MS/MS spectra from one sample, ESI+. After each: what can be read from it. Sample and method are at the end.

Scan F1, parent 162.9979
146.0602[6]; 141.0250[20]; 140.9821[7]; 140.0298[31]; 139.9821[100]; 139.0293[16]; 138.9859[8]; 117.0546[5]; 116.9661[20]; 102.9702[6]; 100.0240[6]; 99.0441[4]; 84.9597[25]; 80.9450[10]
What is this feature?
Reads as inorganic or metal-containing ion. This scan alone may not settle the call. (p = 0.78). Observed at 2.0 min.

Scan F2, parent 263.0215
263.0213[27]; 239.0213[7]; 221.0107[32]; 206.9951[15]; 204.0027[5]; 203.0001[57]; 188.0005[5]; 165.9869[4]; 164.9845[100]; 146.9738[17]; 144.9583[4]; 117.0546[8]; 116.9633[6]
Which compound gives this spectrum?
Reads as iron adduct ion (FeC8H15O6+). (p = 0.85). Observed at 1.9 min.

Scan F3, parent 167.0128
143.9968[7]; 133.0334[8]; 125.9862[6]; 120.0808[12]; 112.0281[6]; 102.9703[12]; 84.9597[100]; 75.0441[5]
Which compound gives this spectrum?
Reads as calcium adduct ion (CaC5H7N2O2+). (p = 0.86). Observed at 2.0 min.

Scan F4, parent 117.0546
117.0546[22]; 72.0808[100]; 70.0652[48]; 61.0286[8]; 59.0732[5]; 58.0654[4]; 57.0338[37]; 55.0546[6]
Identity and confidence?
Precursor loses C2H4O2 to 57.0338. Low-mass fragments fit 61.0286 C2H5O2+, 57.0338 C3H5O+, 55.0546 C4H7+. Observed at 1.9 min.

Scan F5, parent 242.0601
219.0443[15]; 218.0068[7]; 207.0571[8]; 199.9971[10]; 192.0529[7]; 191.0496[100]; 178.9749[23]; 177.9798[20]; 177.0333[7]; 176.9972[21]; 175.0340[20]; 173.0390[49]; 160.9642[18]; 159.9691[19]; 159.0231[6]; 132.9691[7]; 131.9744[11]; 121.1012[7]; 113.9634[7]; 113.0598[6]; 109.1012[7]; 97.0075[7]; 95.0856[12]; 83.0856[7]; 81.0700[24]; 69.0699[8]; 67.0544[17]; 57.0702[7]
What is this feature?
Low-mass fragments fit 95.0856 C7H11+, 83.0856 C6H11+, 81.0700 C6H9+, 69.0699 C5H9+, 67.0544 C5H7+. Observed at 1.7 min.

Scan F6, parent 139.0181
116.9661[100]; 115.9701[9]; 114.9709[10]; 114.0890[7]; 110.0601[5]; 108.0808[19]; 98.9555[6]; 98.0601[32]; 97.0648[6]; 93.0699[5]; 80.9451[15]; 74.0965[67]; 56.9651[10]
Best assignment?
No annotation. Observed at 1.9 min.

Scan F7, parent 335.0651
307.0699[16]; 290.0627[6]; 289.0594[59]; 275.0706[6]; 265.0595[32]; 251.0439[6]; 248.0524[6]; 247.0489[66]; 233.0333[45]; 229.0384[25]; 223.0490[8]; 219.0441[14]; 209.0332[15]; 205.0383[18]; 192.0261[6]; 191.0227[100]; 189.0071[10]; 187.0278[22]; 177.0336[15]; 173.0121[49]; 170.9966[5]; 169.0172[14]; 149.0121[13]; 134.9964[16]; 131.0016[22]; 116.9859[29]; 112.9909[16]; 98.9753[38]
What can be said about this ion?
Reads as metal adduct ion. (p = 0.75). Observed at 1.9 min.

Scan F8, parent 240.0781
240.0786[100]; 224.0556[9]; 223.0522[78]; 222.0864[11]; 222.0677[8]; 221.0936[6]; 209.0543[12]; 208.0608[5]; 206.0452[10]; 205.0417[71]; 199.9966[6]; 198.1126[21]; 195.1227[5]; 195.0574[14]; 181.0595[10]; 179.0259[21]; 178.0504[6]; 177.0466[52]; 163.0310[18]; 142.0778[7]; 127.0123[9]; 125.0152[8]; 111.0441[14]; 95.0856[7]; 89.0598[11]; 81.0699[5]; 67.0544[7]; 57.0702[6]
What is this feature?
Fragment formulas: 223.0522 C12H12ClO2+, 205.0417 C12H10ClO+. Best ion formula, uncertain: C12H15ClNO2+. (p = 0.73). Observed at 1.8 min.
Candidates, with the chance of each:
Hydroxynorketamine, NC1(c2ccccc2Cl)CCCC(O)C1=O as [M+H]+ 0.22
3-[(4-chlorophenyl)methylidene]pentane-2,4-dione, CC(=O)C(=Cc1ccc(Cl)cc1)C(C)=O as [M+NH4]+ 0.06
none of these 0.72

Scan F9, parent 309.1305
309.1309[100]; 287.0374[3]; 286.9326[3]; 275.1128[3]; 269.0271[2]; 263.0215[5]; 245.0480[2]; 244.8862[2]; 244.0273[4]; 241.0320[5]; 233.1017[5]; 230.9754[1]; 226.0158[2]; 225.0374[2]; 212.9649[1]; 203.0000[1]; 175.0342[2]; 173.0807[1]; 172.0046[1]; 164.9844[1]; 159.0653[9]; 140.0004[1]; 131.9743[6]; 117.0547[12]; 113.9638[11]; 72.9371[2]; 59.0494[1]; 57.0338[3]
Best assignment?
Best ion formula, uncertain: C14H22NaO6+. Another ion of the same compound would help confirm this. Observed at 1.7 min.

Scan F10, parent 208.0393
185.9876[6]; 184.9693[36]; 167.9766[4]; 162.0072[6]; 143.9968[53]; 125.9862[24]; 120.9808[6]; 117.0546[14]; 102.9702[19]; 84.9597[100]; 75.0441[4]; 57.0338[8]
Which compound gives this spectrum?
Reads as calcium adduct ion (CaC7H10N3O2+). (p = 0.66). Observed at 2.0 min.

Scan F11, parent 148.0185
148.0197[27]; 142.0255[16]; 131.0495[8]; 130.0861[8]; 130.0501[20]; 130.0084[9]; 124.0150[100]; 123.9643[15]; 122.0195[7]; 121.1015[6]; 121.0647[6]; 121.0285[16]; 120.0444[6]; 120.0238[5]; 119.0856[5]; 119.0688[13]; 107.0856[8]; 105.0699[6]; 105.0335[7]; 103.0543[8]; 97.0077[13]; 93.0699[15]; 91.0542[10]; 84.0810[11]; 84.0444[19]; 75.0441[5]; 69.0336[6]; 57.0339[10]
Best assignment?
Low-mass fragments fit 69.0336 C4H5O+, 57.0339 C3H5O+. Observed at 1.9 min.

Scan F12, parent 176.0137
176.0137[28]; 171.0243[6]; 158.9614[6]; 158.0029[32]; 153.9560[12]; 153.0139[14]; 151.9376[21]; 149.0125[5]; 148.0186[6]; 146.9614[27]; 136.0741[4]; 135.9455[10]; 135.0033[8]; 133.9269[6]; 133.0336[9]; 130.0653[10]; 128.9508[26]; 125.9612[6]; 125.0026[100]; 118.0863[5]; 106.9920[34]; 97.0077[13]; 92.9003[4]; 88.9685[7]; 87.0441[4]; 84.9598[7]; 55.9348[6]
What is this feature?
Precursor loses H2O to 158.0029. Observed at 1.8 min.

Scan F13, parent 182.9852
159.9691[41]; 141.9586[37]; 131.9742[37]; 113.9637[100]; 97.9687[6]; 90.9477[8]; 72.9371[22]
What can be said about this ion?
Reads as inorganic or metal-containing ion. (p = 0.80). Observed at 2.0 min.

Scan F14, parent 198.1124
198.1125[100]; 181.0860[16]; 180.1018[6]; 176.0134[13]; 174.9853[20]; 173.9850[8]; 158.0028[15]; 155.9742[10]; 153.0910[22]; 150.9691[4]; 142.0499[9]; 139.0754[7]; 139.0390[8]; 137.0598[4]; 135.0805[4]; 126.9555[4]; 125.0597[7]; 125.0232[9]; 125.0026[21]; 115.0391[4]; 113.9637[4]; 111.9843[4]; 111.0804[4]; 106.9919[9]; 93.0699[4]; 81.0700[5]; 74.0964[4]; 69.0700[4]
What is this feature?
Assigned ions: 181.0860 C10H13O3+, 153.0910 C9H13O2+. Best ion formula, uncertain: C10H16NO3+. (p = 0.76). Observed at 1.9 min.

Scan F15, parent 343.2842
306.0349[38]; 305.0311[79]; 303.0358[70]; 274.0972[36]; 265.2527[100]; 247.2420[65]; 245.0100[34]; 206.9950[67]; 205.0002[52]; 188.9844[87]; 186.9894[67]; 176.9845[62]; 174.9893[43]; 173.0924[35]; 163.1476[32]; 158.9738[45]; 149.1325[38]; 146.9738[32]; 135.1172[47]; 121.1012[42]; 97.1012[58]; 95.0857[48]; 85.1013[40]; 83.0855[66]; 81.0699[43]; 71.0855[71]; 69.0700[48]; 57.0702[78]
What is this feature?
Main product ions: 265.2527 C18H33O+, 57.0702 C4H9+. Best ion formula, uncertain: C20H39O4+. (p = 0.53). Observed at 2.0 min.

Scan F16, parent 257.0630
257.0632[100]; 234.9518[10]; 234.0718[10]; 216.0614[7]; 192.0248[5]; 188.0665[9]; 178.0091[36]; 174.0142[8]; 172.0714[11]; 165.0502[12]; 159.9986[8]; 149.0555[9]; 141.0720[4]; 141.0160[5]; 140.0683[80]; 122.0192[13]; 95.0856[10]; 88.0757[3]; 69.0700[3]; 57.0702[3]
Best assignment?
Not annotated. Observed at 1.7 min.

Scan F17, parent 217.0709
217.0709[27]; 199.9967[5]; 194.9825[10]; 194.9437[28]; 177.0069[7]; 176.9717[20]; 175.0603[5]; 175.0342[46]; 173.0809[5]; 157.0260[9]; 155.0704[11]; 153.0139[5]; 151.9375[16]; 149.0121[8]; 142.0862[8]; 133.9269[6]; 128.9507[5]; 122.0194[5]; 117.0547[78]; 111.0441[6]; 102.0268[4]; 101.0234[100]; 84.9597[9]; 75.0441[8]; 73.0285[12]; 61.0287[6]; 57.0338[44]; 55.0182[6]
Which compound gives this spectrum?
Best ion formula, uncertain: C9H13O6+. The call may need more than this one scan. (p = 0.65). Observed at 1.7 min.

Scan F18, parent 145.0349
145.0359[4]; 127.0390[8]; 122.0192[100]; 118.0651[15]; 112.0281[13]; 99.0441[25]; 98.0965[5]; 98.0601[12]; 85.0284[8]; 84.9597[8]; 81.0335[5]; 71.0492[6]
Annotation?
Low-mass fragments fit 85.0284 C4H5O2+. Observed at 2.0 min.

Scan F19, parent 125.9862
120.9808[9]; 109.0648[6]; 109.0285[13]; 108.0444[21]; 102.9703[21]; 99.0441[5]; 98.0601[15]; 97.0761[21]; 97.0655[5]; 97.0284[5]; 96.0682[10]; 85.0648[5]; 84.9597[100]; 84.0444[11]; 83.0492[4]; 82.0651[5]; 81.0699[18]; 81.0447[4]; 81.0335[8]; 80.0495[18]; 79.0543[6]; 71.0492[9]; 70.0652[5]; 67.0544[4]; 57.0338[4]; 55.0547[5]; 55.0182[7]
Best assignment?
No annotation. Observed at 1.9 min.

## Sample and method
Source: Baboon
Acquired on: Q Exactive
Preparation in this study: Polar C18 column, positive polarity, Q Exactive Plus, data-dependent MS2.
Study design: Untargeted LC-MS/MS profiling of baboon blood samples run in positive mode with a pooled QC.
Material: blood
Method: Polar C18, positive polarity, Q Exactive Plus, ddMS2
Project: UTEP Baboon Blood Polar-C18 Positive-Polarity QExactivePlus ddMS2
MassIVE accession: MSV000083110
